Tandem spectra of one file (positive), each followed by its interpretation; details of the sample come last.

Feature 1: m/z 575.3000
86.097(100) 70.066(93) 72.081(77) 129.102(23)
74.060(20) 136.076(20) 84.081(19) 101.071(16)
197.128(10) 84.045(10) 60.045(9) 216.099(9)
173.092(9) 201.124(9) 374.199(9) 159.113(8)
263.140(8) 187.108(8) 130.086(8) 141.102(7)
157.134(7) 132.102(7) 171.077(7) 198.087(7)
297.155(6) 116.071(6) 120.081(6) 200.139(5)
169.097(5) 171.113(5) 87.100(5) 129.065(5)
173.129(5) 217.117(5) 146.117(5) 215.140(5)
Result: Small ions: 173.092 C7H13N2O3+, 171.077 C7H11N2O3+, 129.065 C5H9N2O2+, 120.081 C8H10N+, 116.071 C5H10NO2+, 101.071 C4H9N2O+, 86.097 C5H12N+, 84.081 C5H10N+, 84.045 C4H6NO+, 74.060 C3H8NO+, 72.081 C4H10N+, 70.066 C4H8N+, 60.045 C2H6NO+. Commonly read as 86.097 (leucine or isoleucine immonium), 84.081 (lysine or pipecolate immonium), 70.066 (proline immonium), though other structures fit. tR 128 s.

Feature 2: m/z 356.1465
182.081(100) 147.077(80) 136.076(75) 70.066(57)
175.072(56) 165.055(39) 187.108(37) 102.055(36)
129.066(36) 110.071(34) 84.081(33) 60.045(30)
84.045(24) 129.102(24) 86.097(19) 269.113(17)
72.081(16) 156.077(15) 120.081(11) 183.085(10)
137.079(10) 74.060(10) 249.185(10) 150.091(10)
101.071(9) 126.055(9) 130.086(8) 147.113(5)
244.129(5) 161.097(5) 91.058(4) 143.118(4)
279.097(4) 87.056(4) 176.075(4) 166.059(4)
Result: Tentatively Ser-Ser-Tyr, NC(CO)C(=O)NC(CO)C(=O)NC(Cc1ccc(O)cc1)C(=O)O or a related isomer (C15H21N3O7, [M+H]+). Estimated probability 0.65. tR 30 s.
Structure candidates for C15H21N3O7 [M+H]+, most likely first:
  Ser-Ser-Tyr, NC(CO)C(=O)NC(CO)C(=O)NC(Cc1ccc(O)cc1)C(=O)O, p=0.65
  none of these, p=0.35
Peaks:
  269.113 = C12H17N2O5+ loss of C3H5NO2
  244.129 = C10H18N3O4+
  187.108 = C8H15N2O3+
  182.081 = C9H12NO3+
  175.072 = C6H11N2O4+
  165.055 = C9H9O3+
  161.097 = C11H13O+
  156.077 = C6H10N3O2+
  150.091 = C9H12NO+
  147.113 = C6H15N2O2+
  147.077 = C5H11N2O3+
  143.118 = C7H15N2O+
  136.076 = C8H10NO+
  130.086 = C6H12NO2+
  129.102 = C6H13N2O+
  129.066 = C5H9N2O2+
  126.055 = C6H8NO2+
  120.081 = C8H10N+
  110.071 = C5H8N3+
  102.055 = C4H8NO2+
  101.071 = C4H9N2O+
  86.097 = C5H12N+
  84.081 = C5H10N+
  84.045 = C4H6NO+
  74.060 = C3H8NO+
  72.081 = C4H10N+
  70.066 = C4H8N+
  60.045 = C2H6NO+

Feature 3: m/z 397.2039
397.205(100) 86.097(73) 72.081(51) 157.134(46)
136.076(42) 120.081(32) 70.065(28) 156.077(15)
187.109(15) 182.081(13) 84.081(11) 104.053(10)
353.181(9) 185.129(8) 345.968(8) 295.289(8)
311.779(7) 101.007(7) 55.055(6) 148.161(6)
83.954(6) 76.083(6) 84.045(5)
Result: Small ions: 157.134 C8H17N2O+, 120.081 C8H10N+, 86.097 C5H12N+, 84.081 C5H10N+, 84.045 C4H6NO+, 72.081 C4H10N+, 70.065 C4H8N+, 55.055 C4H7+. Commonly read as 120.081 (phenylalanine immonium), 86.097 (leucine or isoleucine immonium), 70.065 (proline immonium), though other structures fit. tR 81 s.

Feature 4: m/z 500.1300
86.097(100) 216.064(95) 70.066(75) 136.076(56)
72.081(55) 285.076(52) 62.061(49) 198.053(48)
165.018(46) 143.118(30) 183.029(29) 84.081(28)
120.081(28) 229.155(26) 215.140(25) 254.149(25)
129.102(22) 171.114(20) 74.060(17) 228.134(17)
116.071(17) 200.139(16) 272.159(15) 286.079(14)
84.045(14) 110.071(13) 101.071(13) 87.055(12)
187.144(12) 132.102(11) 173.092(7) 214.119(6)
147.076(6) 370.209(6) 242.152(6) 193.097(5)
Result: Small ions: 173.092 C7H13N2O3+, 147.076 C5H11N2O3+, 132.102 C6H14NO2+, 120.081 C8H10N+, 116.071 C5H10NO2+, 101.071 C4H9N2O+, 87.055 C3H7N2O+, 86.097 C5H12N+, 84.081 C5H10N+, 84.045 C4H6NO+, 74.060 C3H8NO+, 72.081 C4H10N+, 70.066 C4H8N+, 62.061 C2H8NO+. Commonly read as 120.081 (phenylalanine immonium), 86.097 (leucine or isoleucine immonium), 84.081 (lysine or pipecolate immonium), though other structures fit. tR 139 s.

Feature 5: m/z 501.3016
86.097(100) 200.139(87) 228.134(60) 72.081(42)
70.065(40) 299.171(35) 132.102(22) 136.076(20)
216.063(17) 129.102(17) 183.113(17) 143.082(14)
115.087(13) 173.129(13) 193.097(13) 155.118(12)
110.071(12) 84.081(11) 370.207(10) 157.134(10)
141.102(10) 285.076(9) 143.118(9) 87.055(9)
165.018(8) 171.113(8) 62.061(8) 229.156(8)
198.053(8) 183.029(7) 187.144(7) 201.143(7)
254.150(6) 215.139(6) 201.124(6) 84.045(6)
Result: Ion C22H41N6O7+, likely [M+H]+ of C22H40N6O7; structure open. Estimated probability 0.75. tR 136 s.
Peaks:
  370.207 = C16H28N5O5+
  299.171 = C13H23N4O4+
  254.150 = C12H20N3O3+
  229.156 = C11H21N2O3+
  228.134 = C10H18N3O3+
  215.139 = C10H19N2O3+
  201.124 = C9H17N2O3+
  200.139 = C9H18N3O2+
  193.097 = C10H13N2O2+
  187.144 = C9H19N2O2+
  183.113 = C9H15N2O2+
  183.029 = C8H7O5+
  173.129 = C8H17N2O2+
  171.113 = C8H15N2O2+
  165.018 = C8H5O4+
  157.134 = C8H17N2O+
  155.118 = C8H15N2O+
  143.118 = C7H15N2O+
  143.082 = C6H11N2O2+
  141.102 = C7H13N2O+
  136.076 = C8H10NO+
  132.102 = C6H14NO2+
  129.102 = C6H13N2O+
  115.087 = C5H11N2O+
  110.071 = C5H8N3+
  87.055 = C3H7N2O+
  86.097 = C5H12N+
  84.081 = C5H10N+
  84.045 = C4H6NO+
  72.081 = C4H10N+
  70.065 = C4H8N+
  62.061 = C2H8NO+

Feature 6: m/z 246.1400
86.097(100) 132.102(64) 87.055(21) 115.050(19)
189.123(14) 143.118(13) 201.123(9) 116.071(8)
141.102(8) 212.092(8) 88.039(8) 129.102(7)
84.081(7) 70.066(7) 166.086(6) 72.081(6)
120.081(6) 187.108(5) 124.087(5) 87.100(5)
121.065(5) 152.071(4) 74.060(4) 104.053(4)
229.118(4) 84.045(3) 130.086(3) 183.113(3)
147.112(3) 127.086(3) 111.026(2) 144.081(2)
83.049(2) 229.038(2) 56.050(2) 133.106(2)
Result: Small ions: 87.055 C3H7N2O+. tR 44 s.

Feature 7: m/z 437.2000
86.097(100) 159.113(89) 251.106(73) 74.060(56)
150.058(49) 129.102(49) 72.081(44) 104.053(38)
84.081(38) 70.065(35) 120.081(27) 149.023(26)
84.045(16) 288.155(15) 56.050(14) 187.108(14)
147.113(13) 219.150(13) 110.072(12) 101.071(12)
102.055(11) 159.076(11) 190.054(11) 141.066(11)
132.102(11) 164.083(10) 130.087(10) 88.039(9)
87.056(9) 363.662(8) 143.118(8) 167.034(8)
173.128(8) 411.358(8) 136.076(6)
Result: Small ions: 159.076 C6H11N2O3+, 141.066 C6H9N2O2+, 136.076 C8H10NO+, 130.087 C6H12NO2+, 120.081 C8H10N+, 102.055 C4H8NO2+, 101.071 C4H9N2O+, 88.039 C3H6NO2+, 87.056 C3H7N2O+, 86.097 C5H12N+, 84.081 C5H10N+, 84.045 C4H6NO+, 74.060 C3H8NO+, 72.081 C4H10N+, 70.065 C4H8N+, 56.050 C3H6N+. Commonly read as 120.081 (phenylalanine immonium), 86.097 (leucine or isoleucine immonium), 84.081 (lysine or pipecolate immonium), though other structures fit. tR 93 s.

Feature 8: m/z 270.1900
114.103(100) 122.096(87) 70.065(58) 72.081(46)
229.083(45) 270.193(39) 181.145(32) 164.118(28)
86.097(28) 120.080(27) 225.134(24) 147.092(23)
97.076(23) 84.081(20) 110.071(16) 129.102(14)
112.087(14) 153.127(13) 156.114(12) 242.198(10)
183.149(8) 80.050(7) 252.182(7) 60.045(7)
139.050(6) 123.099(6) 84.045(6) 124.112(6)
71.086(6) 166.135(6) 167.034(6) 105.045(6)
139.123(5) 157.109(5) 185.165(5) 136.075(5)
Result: Small ions: 124.112 C8H14N+, 122.096 C8H12N+, 86.097 C5H12N+, 84.081 C5H10N+, 84.045 C4H6NO+, 80.050 C5H6N+, 72.081 C4H10N+, 71.086 C5H11+, 70.065 C4H8N+, 60.045 C2H6NO+. Commonly read as 86.097 (leucine or isoleucine immonium), 84.081 (lysine or pipecolate immonium), 70.065 (proline immonium), though other structures fit. tR 48 s.

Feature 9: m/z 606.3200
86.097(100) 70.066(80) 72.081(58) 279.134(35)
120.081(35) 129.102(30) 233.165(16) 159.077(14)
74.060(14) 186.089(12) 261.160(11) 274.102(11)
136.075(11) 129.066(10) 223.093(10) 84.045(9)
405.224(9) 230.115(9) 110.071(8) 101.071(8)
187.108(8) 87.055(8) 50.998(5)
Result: Small ions: 129.066 C5H9N2O2+, 120.081 C8H10N+, 101.071 C4H9N2O+, 87.055 C3H7N2O+, 86.097 C5H12N+, 84.045 C4H6NO+, 74.060 C3H8NO+, 72.081 C4H10N+, 70.066 C4H8N+. Commonly read as 120.081 (phenylalanine immonium), 86.097 (leucine or isoleucine immonium), 70.066 (proline immonium), though other structures fit. tR 125 s.

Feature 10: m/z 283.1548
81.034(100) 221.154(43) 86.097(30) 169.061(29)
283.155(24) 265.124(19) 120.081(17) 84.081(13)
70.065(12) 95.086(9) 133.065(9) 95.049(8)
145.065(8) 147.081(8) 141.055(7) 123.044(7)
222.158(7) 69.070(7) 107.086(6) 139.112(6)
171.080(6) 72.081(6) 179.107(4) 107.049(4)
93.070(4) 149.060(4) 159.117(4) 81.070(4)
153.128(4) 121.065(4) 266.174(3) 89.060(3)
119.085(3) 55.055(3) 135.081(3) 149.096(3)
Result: Small ions: 120.081 C8H10N+, 107.086 C8H11+, 95.086 C7H11+, 86.097 C5H12N+, 84.081 C5H10N+, 72.081 C4H10N+, 70.065 C4H8N+, 69.070 C5H9+. Commonly read as 120.081 (phenylalanine immonium), 86.097 (leucine or isoleucine immonium), though other structures fit. Tentative formulas, best first: C16H19N4O+ 0.23. tR 139 s.

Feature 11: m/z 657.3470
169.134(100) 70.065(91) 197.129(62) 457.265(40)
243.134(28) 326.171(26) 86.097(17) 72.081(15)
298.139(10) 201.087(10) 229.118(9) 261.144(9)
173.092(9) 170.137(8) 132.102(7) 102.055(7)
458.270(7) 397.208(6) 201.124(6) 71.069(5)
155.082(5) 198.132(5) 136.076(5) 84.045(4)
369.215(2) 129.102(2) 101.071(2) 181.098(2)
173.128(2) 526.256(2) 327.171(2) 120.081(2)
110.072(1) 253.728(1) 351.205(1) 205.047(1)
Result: Small ions: 173.092 C7H13N2O3+, 102.055 C4H8NO2+, 86.097 C5H12N+, 72.081 C4H10N+, 70.065 C4H8N+. Commonly read as 86.097 (leucine or isoleucine immonium), 70.065 (proline immonium), though other structures fit. tR 141 s.

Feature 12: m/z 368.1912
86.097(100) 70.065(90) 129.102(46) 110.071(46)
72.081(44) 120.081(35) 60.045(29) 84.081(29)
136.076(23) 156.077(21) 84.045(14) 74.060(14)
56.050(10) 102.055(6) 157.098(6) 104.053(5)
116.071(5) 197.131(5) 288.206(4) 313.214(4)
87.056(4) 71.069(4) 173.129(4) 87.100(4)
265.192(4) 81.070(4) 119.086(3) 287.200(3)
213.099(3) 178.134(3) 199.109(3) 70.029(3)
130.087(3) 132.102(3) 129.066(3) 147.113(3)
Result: Small ions: 120.081 C8H10N+, 116.071 C5H10NO2+, 102.055 C4H8NO2+, 86.097 C5H12N+, 84.081 C5H10N+, 84.045 C4H6NO+, 74.060 C3H8NO+, 72.081 C4H10N+, 70.065 C4H8N+, 60.045 C2H6NO+, 56.050 C3H6N+. Commonly read as 120.081 (phenylalanine immonium), 86.097 (leucine or isoleucine immonium), 84.081 (lysine or pipecolate immonium), though other structures fit. tR 119 s.

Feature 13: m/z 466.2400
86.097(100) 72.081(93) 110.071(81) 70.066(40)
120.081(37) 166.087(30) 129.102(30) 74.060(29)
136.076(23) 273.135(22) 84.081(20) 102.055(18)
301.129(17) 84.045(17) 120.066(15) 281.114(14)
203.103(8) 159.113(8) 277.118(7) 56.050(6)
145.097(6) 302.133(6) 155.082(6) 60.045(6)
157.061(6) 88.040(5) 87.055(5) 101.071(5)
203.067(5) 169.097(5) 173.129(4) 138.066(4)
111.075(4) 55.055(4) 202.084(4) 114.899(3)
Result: Small ions: 157.061 C6H9N2O3+, 120.081 C8H10N+, 120.066 C4H10NO3+, 102.055 C4H8NO2+, 88.040 C3H6NO2+, 87.055 C3H7N2O+, 86.097 C5H12N+, 84.081 C5H10N+, 84.045 C4H6NO+, 74.060 C3H8NO+, 72.081 C4H10N+, 70.066 C4H8N+, 60.045 C2H6NO+, 56.050 C3H6N+. Commonly read as 120.081 (phenylalanine immonium), 86.097 (leucine or isoleucine immonium), 84.081 (lysine or pipecolate immonium), though other structures fit. Tentative formulas, best first: C19H36N3O10+ 0.09. tR 107 s.

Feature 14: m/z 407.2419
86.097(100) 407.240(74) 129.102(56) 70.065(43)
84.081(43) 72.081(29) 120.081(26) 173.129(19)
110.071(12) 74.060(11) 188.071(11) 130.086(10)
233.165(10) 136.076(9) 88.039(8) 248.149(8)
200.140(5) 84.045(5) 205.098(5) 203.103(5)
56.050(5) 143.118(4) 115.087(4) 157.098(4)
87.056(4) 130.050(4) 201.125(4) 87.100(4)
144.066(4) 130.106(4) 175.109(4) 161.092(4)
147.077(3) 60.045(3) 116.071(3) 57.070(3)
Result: Small ions: 120.081 C8H10N+, 88.039 C3H6NO2+, 86.097 C5H12N+, 84.081 C5H10N+, 84.045 C4H6NO+, 74.060 C3H8NO+, 72.081 C4H10N+, 70.065 C4H8N+. Commonly read as 120.081 (phenylalanine immonium), 86.097 (leucine or isoleucine immonium), 84.081 (lysine or pipecolate immonium), though other structures fit. tR 112 s.

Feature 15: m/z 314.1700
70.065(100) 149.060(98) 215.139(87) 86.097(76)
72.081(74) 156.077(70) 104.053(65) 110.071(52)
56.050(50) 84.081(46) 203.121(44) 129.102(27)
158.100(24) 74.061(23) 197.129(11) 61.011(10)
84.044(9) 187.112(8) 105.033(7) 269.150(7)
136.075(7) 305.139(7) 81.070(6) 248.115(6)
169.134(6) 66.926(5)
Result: Ion formula probably C14H24N3O5+. This spectrum alone may not be enough to confirm it. Estimated probability 0.65. tR 75 s.
Peaks:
  269.150 = C13H21N2O4+ loss of CH3NO
  215.139 = C10H19N2O3+ loss of C4H5NO2
  197.129 = C10H17N2O2+
  187.112 = C13H15O+
  169.134 = C9H17N2O+
  156.077 = C6H10N3O2+
  149.060 = C9H9O2+
  136.075 = C8H10NO+
  129.102 = C6H13N2O+
  110.071 = C5H8N3+
  105.033 = C7H5O+
  86.097 = C5H12N+
  84.081 = C5H10N+
  84.044 = C4H6NO+
  81.070 = C6H9+
  74.061 = C3H8NO+
  72.081 = C4H10N+
  70.065 = C4H8N+
  56.050 = C3H6N+

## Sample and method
Species: Rattus norvegicus
Acquired on: Q Exactive
Preparation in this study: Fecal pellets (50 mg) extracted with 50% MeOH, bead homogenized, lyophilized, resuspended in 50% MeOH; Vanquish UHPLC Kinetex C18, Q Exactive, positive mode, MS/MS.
Material: feces
Title: ONR RatStudy
Accession: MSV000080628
